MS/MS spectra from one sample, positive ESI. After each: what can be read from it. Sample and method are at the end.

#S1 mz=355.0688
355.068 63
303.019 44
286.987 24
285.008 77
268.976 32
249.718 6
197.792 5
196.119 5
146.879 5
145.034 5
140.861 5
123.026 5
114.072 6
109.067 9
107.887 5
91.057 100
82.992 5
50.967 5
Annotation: Reads as siloxane background ion. A better scan would help confirm this. (p = 0.93). Observed at 5 s.

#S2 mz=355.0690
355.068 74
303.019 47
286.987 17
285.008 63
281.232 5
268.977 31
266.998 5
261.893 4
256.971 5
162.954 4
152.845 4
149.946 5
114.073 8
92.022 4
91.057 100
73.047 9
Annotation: Reads as siloxane background ion. (p = 0.95). Observed at 17 s.

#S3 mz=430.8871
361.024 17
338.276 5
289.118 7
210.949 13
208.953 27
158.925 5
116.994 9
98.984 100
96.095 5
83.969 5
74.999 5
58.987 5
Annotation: Reads as inorganic or metal-containing ion. (p = 0.80). Observed at 17 s.

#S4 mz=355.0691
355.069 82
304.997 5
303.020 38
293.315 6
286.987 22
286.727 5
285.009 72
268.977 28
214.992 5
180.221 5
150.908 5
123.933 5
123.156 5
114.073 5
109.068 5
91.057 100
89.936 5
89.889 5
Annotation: Reads as siloxane background ion. A better scan would help confirm this. (p = 0.93). Observed at 19 s.

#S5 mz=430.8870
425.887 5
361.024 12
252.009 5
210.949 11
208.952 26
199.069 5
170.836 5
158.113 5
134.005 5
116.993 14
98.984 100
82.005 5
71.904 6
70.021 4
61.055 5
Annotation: Reads as inorganic or metal-containing ion. (p = 0.80). Observed at 20 s.

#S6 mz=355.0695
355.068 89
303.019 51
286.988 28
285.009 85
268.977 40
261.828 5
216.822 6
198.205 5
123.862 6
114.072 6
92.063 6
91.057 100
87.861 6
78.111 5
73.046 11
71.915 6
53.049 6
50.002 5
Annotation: Reads as siloxane background ion. A better scan would help confirm this. (p = 0.93). Observed at 33 s.

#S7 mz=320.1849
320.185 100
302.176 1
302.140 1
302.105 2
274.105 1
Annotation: Best ion formula, uncertain: C18H26NO4+. A better scan would help confirm this. Observed at 42 s.

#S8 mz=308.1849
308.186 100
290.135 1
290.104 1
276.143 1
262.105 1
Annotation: Best ion formula, uncertain: C17H26NO4+. Observed at 42 s.

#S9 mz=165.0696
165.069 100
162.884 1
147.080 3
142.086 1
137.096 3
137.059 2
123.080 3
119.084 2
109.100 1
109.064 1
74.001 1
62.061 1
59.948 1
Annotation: No formula scored well. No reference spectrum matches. Observed at 48 s.

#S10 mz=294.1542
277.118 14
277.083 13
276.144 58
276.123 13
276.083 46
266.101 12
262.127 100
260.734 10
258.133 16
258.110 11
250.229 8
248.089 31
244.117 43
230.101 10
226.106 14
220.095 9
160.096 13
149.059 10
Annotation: Ion C12H24NO7+, likely [M+H]+ of C12H23NO7; structure open. A better scan would help confirm this. (p = 0.80). Observed at 53 s.
Assigned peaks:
- 276.144 = C12H22NO6+ (H2O lost)
- 262.127 = C11H20NO6+ (CH4O lost)
- 258.133 = C12H20NO5+ (2 H2O lost)
- 244.117 = C11H18NO5+ (CH6O2 lost)
- 230.101 = C10H16NO5+ (C2H8O2 lost)
- 226.106 = C11H16NO4+ (CH8O3 lost)
- 160.096 = C7H14NO3+ (C5H10O4 lost)
- 149.059 = C9H9O2+ (C3H15NO5 lost)
Structure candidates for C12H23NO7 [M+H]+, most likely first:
- COC1OC(C)C(NC(=O)C(O)CCO)C(O)C1OC, p=0.07
- COC1OC(CO)C(O)C(O)C1CC1NCC(O)C1O, p=0.06
- something else, p=0.87

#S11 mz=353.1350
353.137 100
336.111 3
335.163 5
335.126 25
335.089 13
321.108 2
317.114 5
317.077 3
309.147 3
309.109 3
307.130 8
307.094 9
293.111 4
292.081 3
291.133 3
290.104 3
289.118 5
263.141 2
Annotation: Precursor loses 2 H2O to 317.114, CH2O2 to 307.130, C2H6O to 307.094, CH2O2 + H2O to 289.118. No formula scored well. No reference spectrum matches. Observed at 58 s.

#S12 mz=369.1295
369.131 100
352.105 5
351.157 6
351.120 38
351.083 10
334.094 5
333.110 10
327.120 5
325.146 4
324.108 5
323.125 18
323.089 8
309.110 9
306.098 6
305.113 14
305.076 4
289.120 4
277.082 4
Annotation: Precursor loses CH3NO to 324.108, CH2O2 to 323.125, CH2O2 + H2O to 305.113. No formula scored well. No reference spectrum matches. Observed at 59 s.

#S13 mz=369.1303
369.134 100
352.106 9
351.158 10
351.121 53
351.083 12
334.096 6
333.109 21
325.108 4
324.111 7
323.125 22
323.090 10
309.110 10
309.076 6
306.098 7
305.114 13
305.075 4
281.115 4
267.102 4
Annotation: Precursor loses 2 H2O to 333.109, CH2O2 to 323.125, C2H4O2 to 309.110, CH2O2 + H2O to 305.114. No formula scored well. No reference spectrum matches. Observed at 61 s.

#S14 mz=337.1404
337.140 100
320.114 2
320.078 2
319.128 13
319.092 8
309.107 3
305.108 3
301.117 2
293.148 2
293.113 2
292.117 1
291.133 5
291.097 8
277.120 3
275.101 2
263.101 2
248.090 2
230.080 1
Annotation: Precursor loses NH3 to 320.114, C2H6O to 291.097, C2H4O2 to 277.120. No formula scored well. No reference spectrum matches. Observed at 61 s.

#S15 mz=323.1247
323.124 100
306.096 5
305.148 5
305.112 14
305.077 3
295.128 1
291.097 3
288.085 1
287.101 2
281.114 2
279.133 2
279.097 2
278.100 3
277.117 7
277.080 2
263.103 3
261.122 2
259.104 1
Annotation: Precursor loses CH4O to 291.097, C2H2O to 281.114, C2H4O2 to 263.103. No formula scored well. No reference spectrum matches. Observed at 62 s.

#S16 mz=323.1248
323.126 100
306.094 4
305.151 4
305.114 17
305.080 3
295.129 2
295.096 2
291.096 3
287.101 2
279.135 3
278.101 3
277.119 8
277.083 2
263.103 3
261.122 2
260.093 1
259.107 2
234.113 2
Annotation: Precursor loses H2O to 305.114, CO2 to 279.135, CH2O2 to 277.119, C2H4O2 to 263.103. Candidate ion formulas, none certain: C13H24O7P+, score 0.82. If right, neutral C13H23O7P, [M+H]+. Under C13H24O7P+: assigned ions: 305.114 C13H22O6P+, 295.129 C12H24O6P+, 279.135 C12H24O5P+, 277.119 C12H22O5P+, 277.083 C11H18O6P+, 263.103 C11H20O5P+. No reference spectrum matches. Observed at 64 s.

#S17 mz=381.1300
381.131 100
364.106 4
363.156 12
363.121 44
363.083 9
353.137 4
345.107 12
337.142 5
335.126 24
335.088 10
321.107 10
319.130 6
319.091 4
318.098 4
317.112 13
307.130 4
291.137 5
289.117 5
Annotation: Reads as metal adduct ion. (p = 0.64). Observed at 66 s.

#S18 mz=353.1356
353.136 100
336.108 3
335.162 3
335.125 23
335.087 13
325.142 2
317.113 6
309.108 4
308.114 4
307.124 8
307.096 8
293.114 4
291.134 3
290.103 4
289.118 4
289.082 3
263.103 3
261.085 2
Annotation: Precursor loses H2O to 335.125, 2 H2O to 317.113, C2H4O2 to 293.114, CH2O2 + H2O to 289.118. No formula scored well. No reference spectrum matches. Observed at 67 s.

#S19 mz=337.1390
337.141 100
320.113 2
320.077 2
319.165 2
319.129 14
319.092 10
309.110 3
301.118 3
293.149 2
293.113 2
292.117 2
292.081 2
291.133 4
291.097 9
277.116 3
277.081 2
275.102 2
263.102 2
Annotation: Precursor loses H2O to 319.129, 2 H2O to 301.118, CH2O2 to 291.133, C2H6O to 291.097. No formula scored well. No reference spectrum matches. Observed at 68 s.

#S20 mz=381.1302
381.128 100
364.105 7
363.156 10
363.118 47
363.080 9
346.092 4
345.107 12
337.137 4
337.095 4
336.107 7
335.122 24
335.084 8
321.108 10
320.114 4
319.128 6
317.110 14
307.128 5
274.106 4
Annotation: Reads as metal adduct ion. (p = 0.64). Observed at 69 s.

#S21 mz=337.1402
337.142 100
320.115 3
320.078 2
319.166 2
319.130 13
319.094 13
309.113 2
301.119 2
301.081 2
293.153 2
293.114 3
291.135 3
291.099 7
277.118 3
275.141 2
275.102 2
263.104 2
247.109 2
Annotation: Precursor loses H2O to 319.130, CH2O2 to 291.135, C2H6O to 291.099, C2H4O2 to 277.118. No formula scored well. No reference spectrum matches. Observed at 70 s.

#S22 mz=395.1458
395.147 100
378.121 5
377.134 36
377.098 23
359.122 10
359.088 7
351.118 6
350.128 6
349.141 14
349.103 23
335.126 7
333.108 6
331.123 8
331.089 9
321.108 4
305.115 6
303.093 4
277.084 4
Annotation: Reads as metal adduct ion. (p = 0.67). Observed at 71 s.

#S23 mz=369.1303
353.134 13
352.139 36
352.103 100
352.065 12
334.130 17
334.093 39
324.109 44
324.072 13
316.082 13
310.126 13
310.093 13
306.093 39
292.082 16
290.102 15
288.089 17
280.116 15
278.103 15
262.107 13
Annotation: Precursor loses NH3 to 352.103, H2O + NH3 to 334.093, CH3NO to 324.109, C2H7N to 324.072. No formula scored well. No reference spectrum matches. Observed at 72 s.

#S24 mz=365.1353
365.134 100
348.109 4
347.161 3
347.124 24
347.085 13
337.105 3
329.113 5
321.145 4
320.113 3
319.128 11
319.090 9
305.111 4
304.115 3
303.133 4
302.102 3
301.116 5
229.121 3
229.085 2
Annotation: Best ion formula, uncertain: C20H22NaO5+. This ion alone may not settle the call. Observed at 73 s.

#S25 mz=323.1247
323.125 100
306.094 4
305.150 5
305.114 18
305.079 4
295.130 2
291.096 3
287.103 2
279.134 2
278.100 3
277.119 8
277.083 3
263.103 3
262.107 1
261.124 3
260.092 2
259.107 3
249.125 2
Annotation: Precursor loses H2O to 305.114, CH2O2 to 277.119, C2H6O to 277.083, C2H4O2 to 263.103. Candidate ion formulas, none certain: C13H24O7P+, score 0.79; C18H20NaO4+, score 0.09. If right, neutral C13H23O7P, [M+H]+. Under C13H24O7P+: fragment formulas: 305.114 C13H22O6P+, 287.103 C13H20O5P+, 279.134 C12H24O5P+, 277.119 C12H22O5P+, 277.083 C11H18O6P+, 263.103 C11H20O5P+, 261.124 C12H22O4P+, 249.125 C11H22O4P+. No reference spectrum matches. Observed at 75 s.

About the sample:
Source given for the study: environmental samples
Acquired on: Q Exactive
Sample: setting: California Current Ecosystem, deep water (>500 m); material: deep seawater dissolved organic matter
Data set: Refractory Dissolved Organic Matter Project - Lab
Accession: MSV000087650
